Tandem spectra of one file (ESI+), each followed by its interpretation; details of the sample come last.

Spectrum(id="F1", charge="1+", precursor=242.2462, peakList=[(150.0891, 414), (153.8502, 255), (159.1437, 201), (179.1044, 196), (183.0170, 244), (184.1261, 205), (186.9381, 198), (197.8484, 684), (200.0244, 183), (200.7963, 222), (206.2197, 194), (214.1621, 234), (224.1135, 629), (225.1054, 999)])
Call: Ion formula probably C15H32NO+. A better scan would help confirm this. Some main peaks are unassigned, so the spectrum may be mixed. RT 0.3 min.

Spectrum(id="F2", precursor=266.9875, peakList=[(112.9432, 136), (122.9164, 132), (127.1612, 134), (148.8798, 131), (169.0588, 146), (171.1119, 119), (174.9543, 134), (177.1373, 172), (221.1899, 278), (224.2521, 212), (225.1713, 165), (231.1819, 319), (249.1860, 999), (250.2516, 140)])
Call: Likely inorganic or metal-containing ion. A better scan would help confirm this. RT 0.1 min.

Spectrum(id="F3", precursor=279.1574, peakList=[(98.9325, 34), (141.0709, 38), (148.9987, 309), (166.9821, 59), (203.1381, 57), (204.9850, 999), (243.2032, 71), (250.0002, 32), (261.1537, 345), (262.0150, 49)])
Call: Composition C16H23O4+; not identified further. A better scan would help confirm this. Some main peaks are unassigned, so the spectrum may be mixed. RT 0.2 min.

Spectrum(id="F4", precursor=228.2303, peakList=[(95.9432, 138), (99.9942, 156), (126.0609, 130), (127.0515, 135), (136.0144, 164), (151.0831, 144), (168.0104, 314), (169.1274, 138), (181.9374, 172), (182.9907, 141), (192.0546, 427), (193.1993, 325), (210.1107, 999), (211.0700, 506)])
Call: Ion formula probably C14H30NO+. A better scan would help confirm this. Some main peaks are unassigned, so the spectrum may be mixed. RT 0.1 min.

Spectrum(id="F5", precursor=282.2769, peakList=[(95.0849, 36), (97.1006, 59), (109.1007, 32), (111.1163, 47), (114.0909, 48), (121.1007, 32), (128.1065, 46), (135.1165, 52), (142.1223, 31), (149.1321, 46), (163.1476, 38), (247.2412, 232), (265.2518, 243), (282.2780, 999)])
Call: Tentatively the lipid FA 18:1 amide (C18H35NO, [M+H]+). RT 0.0 min.
Peak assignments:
  282.2780 C18H36NO+ (precursor)
  265.2518 C18H33O+ (loss of NH3)
  247.2412 C18H31+ (loss of H2O + NH3)
  149.1321 C11H17+ (loss of C7H19NO)
  142.1223 C8H16NO+ (loss of C10H20)
  135.1165 C10H15+ (loss of C8H21NO)
  128.1065 C7H14NO+ (loss of C11H22)
  121.1007 C9H13+ (loss of C9H23NO)
  114.0909 C6H12NO+ (loss of C12H24)
  111.1163 C8H15+ (loss of C10H21NO)
  109.1007 C8H13+ (loss of C10H23NO)
  97.1006 C7H13+ (loss of C11H23NO)
  95.0849 C7H11+ (loss of C11H25NO)

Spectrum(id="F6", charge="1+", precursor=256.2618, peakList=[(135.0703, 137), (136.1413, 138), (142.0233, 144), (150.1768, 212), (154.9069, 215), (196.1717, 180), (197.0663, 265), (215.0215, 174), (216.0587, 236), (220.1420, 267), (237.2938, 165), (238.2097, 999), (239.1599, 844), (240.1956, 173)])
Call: Ion formula probably C16H34NO+. Some main peaks are unassigned, so the spectrum may be mixed. RT 0.2 min.

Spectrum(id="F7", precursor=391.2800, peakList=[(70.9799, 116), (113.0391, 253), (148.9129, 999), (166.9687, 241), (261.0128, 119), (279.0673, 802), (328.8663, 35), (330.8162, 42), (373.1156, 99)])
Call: Ion formula probably C24H39O4+. A better scan would help confirm this. Some main peaks are unassigned, so the spectrum may be mixed. RT 0.2 min.

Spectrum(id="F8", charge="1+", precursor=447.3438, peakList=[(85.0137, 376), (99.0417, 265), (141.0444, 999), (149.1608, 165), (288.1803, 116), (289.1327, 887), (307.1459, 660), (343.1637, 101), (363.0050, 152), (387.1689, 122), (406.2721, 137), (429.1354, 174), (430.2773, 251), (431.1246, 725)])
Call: Composition C28H47O4+; not identified further. A better scan would help confirm this. Some main peaks are unassigned, so the spectrum may be mixed. RT 0.2 min.

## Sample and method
Species: Homo sapiens
Mass spectrometer: LTQ Orbitrap Velos
Study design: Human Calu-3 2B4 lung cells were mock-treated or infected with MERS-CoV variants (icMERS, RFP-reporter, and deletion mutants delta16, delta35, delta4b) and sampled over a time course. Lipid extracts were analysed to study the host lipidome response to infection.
Method: lipidomics, positive mode
Time: 3 hours
Treatment: MERS-CoV expressing RFP infection
Material: Calu-3 2B4 cells
Title: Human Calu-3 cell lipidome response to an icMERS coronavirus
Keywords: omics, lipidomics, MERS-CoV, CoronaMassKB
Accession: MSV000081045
